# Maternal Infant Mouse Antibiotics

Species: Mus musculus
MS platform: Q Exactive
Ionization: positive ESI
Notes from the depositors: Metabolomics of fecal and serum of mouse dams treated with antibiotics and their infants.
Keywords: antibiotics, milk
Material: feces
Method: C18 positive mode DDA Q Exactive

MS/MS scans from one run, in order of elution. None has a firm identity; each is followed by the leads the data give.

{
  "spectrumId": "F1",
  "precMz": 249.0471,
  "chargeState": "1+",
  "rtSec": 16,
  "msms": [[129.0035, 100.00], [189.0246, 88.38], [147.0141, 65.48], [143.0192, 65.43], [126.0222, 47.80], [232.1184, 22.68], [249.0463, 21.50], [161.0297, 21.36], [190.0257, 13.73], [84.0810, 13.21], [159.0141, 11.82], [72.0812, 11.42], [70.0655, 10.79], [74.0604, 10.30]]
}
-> Fragments with one fitting formula: 74.0604 C3H8NO+, 70.0655 C4H8N+. No confident formula. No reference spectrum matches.

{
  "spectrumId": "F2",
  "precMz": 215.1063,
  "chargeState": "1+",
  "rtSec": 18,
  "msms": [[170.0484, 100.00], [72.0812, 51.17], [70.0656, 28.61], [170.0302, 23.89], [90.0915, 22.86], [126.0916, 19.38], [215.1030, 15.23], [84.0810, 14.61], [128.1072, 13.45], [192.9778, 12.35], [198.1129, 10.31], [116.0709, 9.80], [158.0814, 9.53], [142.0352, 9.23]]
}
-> Losses from the precursor: C2H7N to 170.0484. Fragments with one fitting formula: 90.0915 C4H12NO+, 84.0810 C5H10N+, 72.0812 C4H10N+, 70.0656 C4H8N+. Tentative formulas, best first: C9H16ClN4+, score 0.16. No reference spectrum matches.

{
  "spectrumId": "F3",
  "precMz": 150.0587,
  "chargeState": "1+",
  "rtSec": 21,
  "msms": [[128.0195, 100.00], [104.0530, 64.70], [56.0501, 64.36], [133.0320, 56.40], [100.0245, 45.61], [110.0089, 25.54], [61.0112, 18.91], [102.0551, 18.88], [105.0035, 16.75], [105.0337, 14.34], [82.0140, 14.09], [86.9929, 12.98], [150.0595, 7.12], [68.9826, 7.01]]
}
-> C5H11NO2S, seen as [M+H]+; assigned to Methionine, CSCCC(N)C(=O)O.

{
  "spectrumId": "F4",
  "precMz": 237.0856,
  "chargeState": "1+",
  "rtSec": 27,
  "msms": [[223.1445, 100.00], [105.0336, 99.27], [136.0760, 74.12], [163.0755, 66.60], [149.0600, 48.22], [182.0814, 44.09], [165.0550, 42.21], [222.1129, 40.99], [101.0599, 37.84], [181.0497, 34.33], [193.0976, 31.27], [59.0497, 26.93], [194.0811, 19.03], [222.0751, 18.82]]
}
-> Fragments with one fitting formula: 136.0760 C8H10NO+, 101.0599 C5H9O2+, 59.0497 C3H7O+. No confident formula. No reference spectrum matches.

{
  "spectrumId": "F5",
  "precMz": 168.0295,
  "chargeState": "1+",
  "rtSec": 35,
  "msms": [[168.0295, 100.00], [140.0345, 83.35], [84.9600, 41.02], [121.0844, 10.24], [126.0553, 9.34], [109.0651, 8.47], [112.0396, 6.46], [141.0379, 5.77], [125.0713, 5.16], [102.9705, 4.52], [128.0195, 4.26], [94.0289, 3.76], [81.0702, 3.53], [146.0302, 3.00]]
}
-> Likely formula C7H5NO4 ([M+H]+, ion C7H6NO4+). Estimated probability 0.72.
Candidates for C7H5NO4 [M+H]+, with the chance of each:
- 2,6-Pyridinedicarboxylic acid, O=C(O)c1cccc(C(=O)O)n1 (0.12)
- other (0.88)
Peak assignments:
- 94.0289 C5H4NO+ (C2H2O3 lost)
- 112.0396 C5H6NO2+ (C2O2 lost)
- 140.0345 C6H6NO3+ (CO lost)
- 168.0295 precursor

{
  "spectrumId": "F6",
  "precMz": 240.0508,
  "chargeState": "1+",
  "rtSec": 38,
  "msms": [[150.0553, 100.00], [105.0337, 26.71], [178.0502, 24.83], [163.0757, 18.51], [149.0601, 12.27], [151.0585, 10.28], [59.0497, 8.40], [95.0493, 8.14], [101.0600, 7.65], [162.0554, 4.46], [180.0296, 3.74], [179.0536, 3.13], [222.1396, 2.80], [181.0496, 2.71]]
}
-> Likely formula C10H9NO6 ([M+H]+, ion C10H10NO6+). Estimated probability 0.84.
Peak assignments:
- 95.0493 C6H7O+
- 105.0337 C7H5O+
- 149.0601 C9H9O2+ (CHNO4 lost)
- 150.0553 C8H8NO2+ (C2H2O4 lost)
- 162.0554 C9H8NO2+ (CH2O4 lost)
- 178.0502 C9H8NO3+ (CH2O3 lost)

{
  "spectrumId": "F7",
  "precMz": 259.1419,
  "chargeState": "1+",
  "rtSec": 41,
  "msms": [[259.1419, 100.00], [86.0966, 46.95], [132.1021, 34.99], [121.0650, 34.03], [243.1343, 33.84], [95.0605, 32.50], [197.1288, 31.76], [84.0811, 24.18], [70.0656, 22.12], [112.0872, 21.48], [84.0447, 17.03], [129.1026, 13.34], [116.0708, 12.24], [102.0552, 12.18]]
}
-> Likely formula C13H20N2O2 ([M+Na]+, ion C13H20N2NaO2+). Another ion of the same compound would help confirm this. Estimated probability 0.79.
Peak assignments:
- 70.0656 C4H8N+
- 84.0447 C4H6NO+
- 84.0811 C5H10N+
- 86.0966 C5H12N+
- 95.0605 C5H7N2+
- 102.0552 C4H8NO2+
- 116.0708 C5H10NO2+
- 121.0650 C8H9O+
- 129.1026 C6H13N2O+
- 132.1021 C6H14NO2+
- 197.1288 C10H17N2O2+ (C3H3Na lost)
- 259.1419 precursor

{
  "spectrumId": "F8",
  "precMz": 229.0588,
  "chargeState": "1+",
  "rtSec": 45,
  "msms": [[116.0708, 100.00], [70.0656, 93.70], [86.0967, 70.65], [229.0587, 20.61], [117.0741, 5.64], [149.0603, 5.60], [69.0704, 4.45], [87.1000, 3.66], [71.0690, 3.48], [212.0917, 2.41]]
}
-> Tentative formulas, best first: C5H14N2O6P+, score 0.71. If right, neutral C5H13N2O6P, [M+H]+. Under C5H14N2O6P+: fragments: 116.0708 C5H10NO2+, 86.0967 C5H12N+, 70.0656 C4H8N+, 69.0704 C5H9+. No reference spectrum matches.

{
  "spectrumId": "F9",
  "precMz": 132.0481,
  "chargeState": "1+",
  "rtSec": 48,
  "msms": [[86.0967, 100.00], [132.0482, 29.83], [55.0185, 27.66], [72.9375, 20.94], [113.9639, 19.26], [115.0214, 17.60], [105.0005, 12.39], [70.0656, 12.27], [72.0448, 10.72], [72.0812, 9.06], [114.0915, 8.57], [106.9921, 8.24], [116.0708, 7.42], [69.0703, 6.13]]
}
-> Best ion formula, uncertain: C5H10NOS+. This spectrum alone may not be enough to confirm it. Some main peaks are unassigned, so the spectrum may be mixed.

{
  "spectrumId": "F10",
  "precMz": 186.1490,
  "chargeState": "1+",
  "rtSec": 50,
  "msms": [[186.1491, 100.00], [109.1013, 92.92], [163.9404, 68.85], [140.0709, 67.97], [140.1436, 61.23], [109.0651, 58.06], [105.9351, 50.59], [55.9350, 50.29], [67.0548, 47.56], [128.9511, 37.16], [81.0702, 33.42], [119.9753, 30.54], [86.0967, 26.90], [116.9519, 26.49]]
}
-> Likely formula C10H19NO2 ([M+H]+, ion C10H20NO2+).

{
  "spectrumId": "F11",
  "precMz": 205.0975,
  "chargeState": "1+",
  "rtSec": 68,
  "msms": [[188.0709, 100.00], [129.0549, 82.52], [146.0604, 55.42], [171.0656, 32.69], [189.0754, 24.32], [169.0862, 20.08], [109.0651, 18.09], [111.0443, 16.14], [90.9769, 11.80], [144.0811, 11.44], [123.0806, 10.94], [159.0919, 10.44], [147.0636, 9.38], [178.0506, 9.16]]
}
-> Likely Tryptophan, NC(Cc1c[nH]c2ccccc12)C(=O)O (C11H12N2O2, [M+H]+). Likely class: Indoles and derivatives. Estimated probability 0.87.
Candidates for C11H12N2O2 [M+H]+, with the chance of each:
- Tryptophan, NC(Cc1c[nH]c2ccccc12)C(=O)O (0.87)
- other (0.13)
Peak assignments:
- 109.0651 C7H9O+ (C4H4N2O lost)
- 111.0443 C6H7O2+ (C5H6N2 lost)
- 123.0806 C8H11O+ (C3H2N2O lost)
- 144.0811 C10H10N+ (CH3NO2 lost)
- 146.0604 C9H8NO+ (C2H5NO lost)
- 159.0919 C10H11N2+ tryptophan immonium
- 188.0709 C11H10NO2+ (NH3 lost)

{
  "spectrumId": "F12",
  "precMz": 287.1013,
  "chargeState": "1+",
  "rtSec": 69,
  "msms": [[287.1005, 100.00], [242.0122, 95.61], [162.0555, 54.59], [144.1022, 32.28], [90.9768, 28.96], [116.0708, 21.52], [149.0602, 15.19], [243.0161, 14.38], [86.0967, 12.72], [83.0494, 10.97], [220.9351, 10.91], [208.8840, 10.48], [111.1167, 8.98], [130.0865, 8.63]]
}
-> Likely formula C13H16N2O4 ([M+Na]+, ion C13H16N2NaO4+).

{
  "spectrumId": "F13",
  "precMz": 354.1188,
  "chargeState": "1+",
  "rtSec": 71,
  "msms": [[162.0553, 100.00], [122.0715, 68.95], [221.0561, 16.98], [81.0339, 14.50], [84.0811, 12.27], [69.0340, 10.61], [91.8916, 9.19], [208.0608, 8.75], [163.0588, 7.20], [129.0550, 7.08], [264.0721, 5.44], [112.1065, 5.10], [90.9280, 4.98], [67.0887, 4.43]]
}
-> Likely formula C16H19NO8 ([M+H]+, ion C16H20NO8+). This scan alone may not settle the call. Estimated probability 0.87.
Candidates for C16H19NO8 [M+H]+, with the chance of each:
- O=C(Cc1c[nH]c2ccc(O)cc12)OC1C(O)C(O)C(O)C(O)C1O (in silico) (0.09)
- 2-oxindole-3-acetyl-glucose, O=C(CC1C(=O)Nc2ccccc21)OC1OC(CO)C(O)C(O)C1O (0.06)
- other (0.85)
Peak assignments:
- 69.0340 C4H5O+
- 81.0339 C5H5O+
- 84.0811 C5H10N+
- 129.0550 C6H9O3+
- 162.0553 C9H8NO2+
- 208.0608 C10H10NO4+
- 264.0721 C9H14NO8+ (C7H6 lost)

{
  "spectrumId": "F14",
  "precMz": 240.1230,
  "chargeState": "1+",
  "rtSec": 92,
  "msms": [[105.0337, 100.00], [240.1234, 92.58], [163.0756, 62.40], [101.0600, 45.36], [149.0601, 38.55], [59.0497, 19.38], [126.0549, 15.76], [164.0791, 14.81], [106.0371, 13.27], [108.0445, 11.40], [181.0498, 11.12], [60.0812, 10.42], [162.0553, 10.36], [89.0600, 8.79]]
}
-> Best ion formula, uncertain: C12H18NO4+. Estimated probability 0.74.
Peak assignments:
- 59.0497 C3H7O+
- 60.0812 C3H10N+
- 89.0600 C4H9O2+
- 101.0600 C5H9O2+
- 105.0337 C7H5O+
- 108.0445 C6H6NO+
- 126.0549 C6H8NO2+
- 149.0601 C9H9O2+ (C3H9NO2 lost)
- 162.0553 C9H8NO2+ (C3H10O2 lost)
- 163.0756 C10H11O2+ (C2H7NO2 lost)
- 181.0498 C9H9O4+ (C3H9N lost)
- 240.1234 precursor

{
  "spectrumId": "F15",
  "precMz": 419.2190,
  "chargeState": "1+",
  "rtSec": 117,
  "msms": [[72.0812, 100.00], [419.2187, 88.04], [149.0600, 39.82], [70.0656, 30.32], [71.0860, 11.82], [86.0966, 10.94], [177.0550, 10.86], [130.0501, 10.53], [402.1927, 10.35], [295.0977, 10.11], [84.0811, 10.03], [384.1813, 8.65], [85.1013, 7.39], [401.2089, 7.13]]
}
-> Losses from the precursor: NH3 to 402.1927. Tentative formulas, best first: C22H31N2O6+, score 0.73. If right, neutral C22H30N2O6, [M+H]+. Under C22H31N2O6+: peaks explained: 402.1927 C22H28NO6+, 401.2089 C22H29N2O5+, 384.1813 C22H26NO5+, 177.0550 C10H9O3+, 149.0600 C9H9O2+, 130.0501 C5H8NO3+, 86.0966 C5H12N+, 85.1013 C6H13+, 84.0811 C5H10N+, 72.0812 C4H10N+, 71.0860 C5H11+, 70.0656 C4H8N+. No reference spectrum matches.
